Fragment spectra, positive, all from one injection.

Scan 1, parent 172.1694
116.1072 = 21 = C6H14NO+ loss of C4H8, 130.1591 = 23 = C8H20N+ loss of C2H2O, 172.1694 = 100 = precursor
Annotation?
Ion C10H22NO+, likely [M+H]+ of C10H21NO; structure open. RT = 8.3 min.
Ranked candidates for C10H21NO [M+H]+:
0.39 N,N-Dibutylacetamide, CCCCN(CCCC)C(C)=O
0.61 something else

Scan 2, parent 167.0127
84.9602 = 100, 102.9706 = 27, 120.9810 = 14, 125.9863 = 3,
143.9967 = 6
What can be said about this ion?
Likely inorganic or metal-containing ion. RT = 8.3 min

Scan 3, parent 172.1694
116.1072 = 22 = C6H14NO+ loss of C4H8, 130.1591 = 23 = C8H20N+ loss of C2H2O, 172.1695 = 100 = precursor
Annotation?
Ion C10H22NO+, likely [M+H]+ of C10H21NO; structure open. RT = 8.4 min.
Ranked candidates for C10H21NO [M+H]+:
0.39 N,N-Dibutylacetamide, CCCCN(CCCC)C(C)=O
0.61 something else

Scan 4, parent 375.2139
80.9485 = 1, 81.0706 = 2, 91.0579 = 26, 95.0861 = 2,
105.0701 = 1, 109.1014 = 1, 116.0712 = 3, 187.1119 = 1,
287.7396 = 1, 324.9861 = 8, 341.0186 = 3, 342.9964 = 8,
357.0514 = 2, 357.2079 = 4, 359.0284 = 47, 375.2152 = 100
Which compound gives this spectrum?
Likely siloxane background ion. RT = 8.4 min

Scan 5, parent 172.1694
116.1072 = 22 = C6H14NO+ loss of C4H8, 130.1591 = 22 = C8H20N+ loss of C2H2O, 172.1695 = 100 = precursor
Which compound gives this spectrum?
Ion C10H22NO+, likely [M+H]+ of C10H21NO; structure open. Class: Carboxylic acids and derivatives. RT = 8.5 min.
Ranked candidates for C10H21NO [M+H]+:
0.39 N,N-Dibutylacetamide, CCCCN(CCCC)C(C)=O
0.61 something else

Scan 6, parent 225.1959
81.0705 = 2, 83.0862 = 6 = C6H11+ loss of C7H14N2O, 93.0704 = 2, 95.0860 = 2 = C7H11+ loss of C6H14N2O,
99.0443 = 1, 100.1125 = 42 = C6H14N+ loss of C7H11NO, 105.0703 = 1, 107.0859 = 2 = C8H11+ loss of C5H14N2O,
109.0647 = 1, 109.1017 = 1, 119.0857 = 1, 121.1013 = 4 = C9H13+ loss of C4H12N2O,
123.1172 = 1, 132.0524 = 1, 133.1012 = 1, 135.1164 = 1,
143.1178 = 8 = C7H15N2O+ loss of C6H10, 147.0801 = 1, 147.1169 = 1, 169.1009 = 1,
183.1169 = 1, 189.1646 = 1, 207.1159 = 1, 207.1750 = 1,
225.1961 = 100 = precursor
What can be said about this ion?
[M+H]+ of C13H24N2O; best candidate, uncertain: Dicyclohexylurea, O=C(NC1CCCCC1)NC1CCCCC1. RT = 8.6 min.
Ranked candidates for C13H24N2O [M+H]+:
0.69 Dicyclohexylurea, O=C(NC1CCCCC1)NC1CCCCC1
0.31 something else

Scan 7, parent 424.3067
81.0705 = 12 = C6H9+, 95.0860 = 6 = C7H11+, 105.0703 = 3, 107.0860 = 4 = C8H11+,
109.1014 = 5 = C8H13+, 119.0857 = 5 = C9H11+, 121.1014 = 5 = C9H13+, 123.1173 = 3,
133.1013 = 3, 135.1170 = 3, 136.0618 = 100 = C5H6N5+, 145.1011 = 4,
147.1168 = 4, 149.1329 = 3, 159.1168 = 6 = C12H15+, 161.1322 = 4,
163.1481 = 4, 173.1323 = 3, 175.1480 = 2, 177.1637 = 2,
187.1481 = 4, 189.1639 = 4 = C14H21+, 201.1642 = 4 = C15H21+, 215.1796 = 7 = C16H23+,
271.2422 = 9 = C20H31+ loss of C5H7N5O, 383.2100 = 3, 406.2968 = 8 = C25H36N5+ loss of H2O, 424.3072 = 16 = precursor
What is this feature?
Ion C25H38N5O+, likely [M+H]+ of C25H37N5O; structure open. RT = 8.7 min

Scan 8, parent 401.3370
83.0861 = 1, 88.0762 = 3 = C4H10NO+, 97.1016 = 1, 109.1014 = 1,
112.0759 = 5 = C6H10NO+, 114.0552 = 1, 116.0709 = 46 = C5H10NO2+, 121.1013 = 2,
135.1170 = 1, 158.0811 = 19 = C7H12NO3+, 175.1445 = 1, 209.1900 = 1,
226.2166 = 2, 278.2481 = 1, 324.2531 = 13 = C19H34NO3+ loss of C3H11NO, 342.2638 = 26 = C19H36NO4+ loss of C3H9N,
401.3372 = 100 = precursor
Identity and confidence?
Ion formula C22H45N2O4+; adduct and structure open. A better scan would help confirm this. RT = 8.8 min

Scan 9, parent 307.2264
79.0548 = 26 = C6H7+, 81.0705 = 36 = C6H9+, 91.0548 = 12 = C7H7+, 93.0704 = 40 = C7H9+,
95.0860 = 41 = C7H11+, 105.0704 = 14 = C8H9+, 107.0858 = 30 = C8H11+, 109.0652 = 19 = C7H9O+ loss of C12H22O2,
109.1015 = 25 = C8H13+ loss of C11H18O3, 119.0855 = 15 = C9H11+ loss of C10H20O3, 121.1013 = 30 = C9H13+ loss of C10H18O3, 123.1171 = 13 = C9H15+ loss of C10H16O3,
131.0858 = 19 = C10H11+ loss of C9H20O3, 133.1016 = 16 = C10H13+ loss of C9H18O3, 134.0963 = 18, 135.0805 = 9 = C9H11O+ loss of C10H20O2,
135.1167 = 20 = C10H15+ loss of C9H16O3, 137.0961 = 6 = C9H13O+ loss of C10H18O2, 145.1015 = 14 = C11H13+ loss of C8H18O3, 147.1167 = 12 = C11H15+ loss of C8H16O3,
149.1327 = 18 = C11H17+ loss of C8H14O3, 159.1171 = 13 = C12H15+ loss of C7H16O3, 161.1329 = 10 = C12H17+ loss of C7H14O3, 165.1275 = 13 = C11H17O+ loss of C8H14O2,
173.1328 = 10 = C13H17+ loss of C6H14O3, 187.1484 = 7 = C14H19+ loss of C5H12O3, 215.1797 = 23 = C16H23+ loss of C3H8O3, 225.0439 = 7,
233.1910 = 7 = C16H25O+ loss of C3H6O2, 243.2103 = 6 = C18H27+ loss of CH2O2 + H2O, 251.1647 = 7 = C15H23O3+ loss of C4H8, 261.2210 = 17 = C18H29O+ loss of CH2O2,
264.2689 = 11, 289.1803 = 16, 289.2154 = 100, 307.2262 = 87 = precursor
Annotation?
Ion formula C19H31O3+; adduct and structure open. RT = 8.8 min

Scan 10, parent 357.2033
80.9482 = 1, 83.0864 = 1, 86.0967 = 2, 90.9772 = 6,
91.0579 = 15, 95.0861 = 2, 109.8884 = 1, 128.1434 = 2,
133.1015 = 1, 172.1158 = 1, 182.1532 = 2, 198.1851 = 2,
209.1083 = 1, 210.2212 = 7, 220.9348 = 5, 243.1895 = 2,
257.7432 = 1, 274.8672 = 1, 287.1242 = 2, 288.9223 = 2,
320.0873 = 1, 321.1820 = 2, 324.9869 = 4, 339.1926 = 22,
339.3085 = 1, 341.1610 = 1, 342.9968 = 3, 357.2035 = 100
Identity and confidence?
Ion C20H30NaO4+, likely [M+Na]+ of C20H30O4; structure open. RT = 8.9 min

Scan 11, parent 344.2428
79.0548 = 5 = C6H7+, 81.0705 = 6 = C6H9+, 93.0704 = 4 = C7H9+, 95.0860 = 5 = C7H11+,
107.0859 = 5 = C8H11+, 111.0444 = 4, 119.0856 = 3, 121.1013 = 4,
125.0604 = 2, 131.0018 = 2, 137.0597 = 29 = C8H9O2+, 147.0313 = 3,
149.0122 = 6, 156.0364 = 6, 182.0951 = 3, 185.1333 = 4,
203.1435 = 6, 213.1278 = 5 = C15H17O+ loss of C3H17NO4, 219.0518 = 3, 221.1536 = 5,
231.1367 = 2, 249.1483 = 35 = C15H21O3+ loss of C3H13NO2, 263.1221 = 12, 267.1589 = 100 = C15H23O4+ loss of C3H11NO,
285.1176 = 4, 289.1472 = 3, 293.0555 = 7, 303.1263 = 3
Best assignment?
Ion C18H34NO5+, likely [M+NH4]+ of C18H30O5; structure open. RT = 9.0 min

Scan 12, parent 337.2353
80.9483 = 7, 81.0706 = 9 = C6H9+, 91.0547 = 4 = C7H7+, 93.0703 = 10 = C7H9+,
95.0860 = 9 = C7H11+, 97.0651 = 5 = C6H9O+, 97.1014 = 5 = C7H13+, 105.0700 = 5 = C8H9+,
107.0858 = 12 = C8H11+, 109.0653 = 13 = C7H9O+, 109.1013 = 9 = C8H13+, 111.0804 = 5 = C7H11O+,
119.0857 = 5 = C9H11+, 121.1012 = 7 = C9H13+, 123.0806 = 8 = C8H11O+, 125.0961 = 5 = C8H13O+,
133.1009 = 5 = C10H13+, 135.0805 = 5 = C9H11O+, 135.1169 = 11 = C10H15+, 137.0956 = 4 = C9H13O+,
141.1271 = 5 = C9H17O+ loss of C9H17NaO3, 145.1010 = 5 = C11H13+ loss of C7H21NaO4, 149.0962 = 13 = C10H13O+ loss of C8H21NaO3, 151.1116 = 11 = C10H15O+ loss of C8H19NaO3,
153.1274 = 5 = C10H17O+ loss of C8H17NaO3, 159.1165 = 4 = C12H15+ loss of C6H19NaO4, 163.1116 = 7 = C11H15O+ loss of C7H19NaO3, 177.1276 = 4 = C12H17O+ loss of C6H17NaO3,
179.1428 = 8 = C12H19O+ loss of C6H15NaO3, 235.1691 = 6 = C15H23O2+ loss of C3H11NaO2, 263.2000 = 24 = C17H27O2+ loss of CH7NaO2, 280.1439 = 6,
281.1480 = 22, 301.2152 = 5, 319.2265 = 57, 337.2338 = 100 = precursor
Best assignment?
Ion formula probably C18H34NaO4+. This spectrum alone may not be enough to confirm it. RT = 9.2 min

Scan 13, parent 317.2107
79.0548 = 9 = C6H7+, 81.0704 = 14 = C6H9+, 91.0547 = 12 = C7H7+, 93.0703 = 10 = C7H9+,
95.0860 = 9 = C7H11+, 99.0810 = 7 = C6H11O+, 105.0702 = 12 = C8H9+, 107.0859 = 9 = C8H11+,
109.0649 = 6 = C7H9O+, 117.0701 = 13 = C9H9+, 119.0857 = 12 = C9H11+ loss of C11H18O3, 129.0697 = 9 = C10H9+ loss of C10H20O3,
131.0855 = 16 = C10H11+ loss of C10H18O3, 133.1014 = 9 = C10H13+ loss of C10H16O3, 141.0702 = 5 = C11H9+ loss of C9H20O3, 143.0855 = 14 = C11H11+ loss of C9H18O3,
145.1011 = 13 = C11H13+ loss of C9H16O3, 147.1167 = 5 = C11H15+ loss of C9H14O3, 151.1117 = 6 = C10H15O+ loss of C10H14O2, 155.0858 = 7 = C12H11+ loss of C8H18O3,
157.1009 = 9 = C12H13+ loss of C8H16O3, 159.1169 = 9 = C12H15+ loss of C8H14O3, 161.0955 = 6 = C11H13O+ loss of C9H16O2, 169.1010 = 9 = C13H13+ loss of C7H16O3,
171.1169 = 8 = C13H15+ loss of C7H14O3, 183.1169 = 11 = C14H15+ loss of C6H14O3, 185.1322 = 7 = C14H17+ loss of C6H12O3, 197.1324 = 6 = C15H17+ loss of C5H12O3,
209.1317 = 7, 220.2057 = 100, 227.1436 = 6 = C16H19O+ loss of C4H10O2, 245.1533 = 14 = C16H21O2+ loss of C4H8O,
263.1790 = 7 = C20H23+ loss of 3 H2O, 281.1899 = 9 = C20H25O+ loss of 2 H2O, 299.1992 = 18, 317.2100 = 24 = precursor
What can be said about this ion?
Ion formula C20H29O3+; adduct and structure open. RT = 9.2 min

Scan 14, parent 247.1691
79.0547 = 8 = C6H7+ loss of C10H16O2, 81.0705 = 15 = C6H9+ loss of C10H14O2, 91.0547 = 28 = C7H7+ loss of C9H16O2, 93.0704 = 20 = C7H9+ loss of C9H14O2,
95.0859 = 25 = C7H11+ loss of C9H12O2, 105.0702 = 30 = C8H9+ loss of C8H14O2, 107.0857 = 11 = C8H11+ loss of C8H12O2, 117.0698 = 18 = C9H9+ loss of C7H14O2,
119.0857 = 38 = C9H11+ loss of C7H12O2, 121.1012 = 7 = C9H13+ loss of C7H10O2, 124.0871 = 92, 129.0697 = 8 = C10H9+ loss of C6H14O2,
131.0855 = 29 = C10H11+ loss of C6H12O2, 133.1014 = 31 = C10H13+ loss of C6H10O2, 141.0697 = 8, 145.1011 = 52 = C11H13+ loss of C5H10O2,
147.0804 = 10 = C10H11O+ loss of C6H12O, 147.1170 = 10 = C11H15+ loss of C5H8O2, 155.0852 = 7, 157.1009 = 8 = C12H13+ loss of C4H10O2,
159.0802 = 13 = C11H11O+ loss of C5H12O, 159.1166 = 25 = C12H15+ loss of C4H8O2, 169.1011 = 29 = C13H13+ loss of C3H10O2, 173.0961 = 15 = C12H13O+ loss of C4H10O,
173.1326 = 8 = C13H17+ loss of C3H6O2, 183.1167 = 12 = C14H15+ loss of C2H8O2, 185.1326 = 16 = C14H17+ loss of C2H6O2, 187.1118 = 36 = C13H15O+ loss of C3H8O,
187.1479 = 61 = C14H19+ loss of C2H4O2, 201.1277 = 14 = C14H17O+ loss of C2H6O, 201.1638 = 9 = C15H21+ loss of CH2O2, 211.1482 = 39 = C16H19+ loss of 2 H2O,
217.0126 = 10, 229.1587 = 76 = C16H21O+ loss of H2O, 232.0368 = 13, 247.1690 = 100 = precursor
Identity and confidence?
Ion formula C16H23O2+; adduct and structure open. RT = 9.2 min

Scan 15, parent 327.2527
79.0547 = 16 = C6H7+, 81.0705 = 92 = C6H9+, 83.0861 = 17 = C6H11+, 85.0654 = 8 = C5H9O+,
91.0547 = 20 = C7H7+, 93.0704 = 27 = C7H9+, 95.0496 = 5 = C6H7O+, 95.0860 = 98 = C7H11+,
97.0654 = 9 = C6H9O+, 97.1017 = 13 = C7H13+, 98.9846 = 100, 99.0810 = 7 = C6H11O+,
105.0704 = 14 = C8H9+, 107.0858 = 19 = C8H11+, 109.1015 = 45 = C8H13+, 111.0810 = 7 = C7H11O+,
113.0965 = 5 = C7H13O+, 119.0858 = 29 = C9H11+, 121.1014 = 34 = C9H13+, 123.1171 = 26 = C9H15+,
133.1013 = 34 = C10H13+ loss of C9H22O4, 135.1169 = 38 = C10H15+ loss of C9H20O4, 137.1324 = 23 = C10H17+ loss of C9H18O4, 147.1168 = 26 = C11H15+ loss of C8H20O4,
149.1326 = 12 = C11H17+ loss of C8H18O4, 151.1484 = 15 = C11H19+ loss of C8H16O4, 161.1325 = 32 = C12H17+ loss of C7H18O4, 174.9923 = 10,
175.1481 = 11 = C13H19+ loss of C6H16O4, 189.1641 = 6, 217.1950 = 88 = C16H25+ loss of C3H10O4, 228.1958 = 14,
235.2056 = 58 = C16H27O+ loss of C3H8O3, 286.1787 = 7, 309.2424 = 29 = C19H33O3+ loss of H2O, 327.2506 = 14 = precursor
What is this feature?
Ion formula C19H35O4+; adduct and structure open. RT = 9.3 min

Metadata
Source given for the study: environmental samples
Acquired on: Q Exactive
Study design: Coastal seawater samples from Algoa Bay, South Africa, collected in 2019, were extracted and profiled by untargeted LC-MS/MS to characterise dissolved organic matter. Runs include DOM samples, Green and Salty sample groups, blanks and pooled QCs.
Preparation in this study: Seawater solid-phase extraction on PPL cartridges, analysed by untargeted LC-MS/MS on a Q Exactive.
Extract: PPL solid-phase extraction
Material: coastal sea water DOM
Title: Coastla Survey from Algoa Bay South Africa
